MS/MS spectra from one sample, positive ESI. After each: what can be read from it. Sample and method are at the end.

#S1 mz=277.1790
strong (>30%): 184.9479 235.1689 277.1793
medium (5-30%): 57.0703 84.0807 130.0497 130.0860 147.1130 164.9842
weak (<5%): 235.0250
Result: Losses from the precursor: C2H2O to 235.1689. Fragments with one fitting formula: 84.0807 C5H10N+, 57.0703 C4H9+. Often a marker: 84.0807 (lysine or pipecolate immonium); isomers are possible. Retention time: 1.2 min.

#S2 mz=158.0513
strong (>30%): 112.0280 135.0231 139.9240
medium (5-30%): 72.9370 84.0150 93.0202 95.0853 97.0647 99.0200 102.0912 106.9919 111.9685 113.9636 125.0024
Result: Fragments with one fitting formula: 97.0647 C6H9O+. Retention time: 1.2 min.

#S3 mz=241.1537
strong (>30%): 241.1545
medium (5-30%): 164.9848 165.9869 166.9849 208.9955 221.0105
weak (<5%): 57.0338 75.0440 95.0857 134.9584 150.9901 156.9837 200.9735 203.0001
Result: Tentative composition C12H21N2O3+. The call may need more than this one scan. Retention time: 1.3 min.

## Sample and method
Source: Ursus thibetanus
MS platform: Q Exactive
Method: LC-MS/MS, Q Exactive, DDA
Extract: 50% methanol
Material: feces
Data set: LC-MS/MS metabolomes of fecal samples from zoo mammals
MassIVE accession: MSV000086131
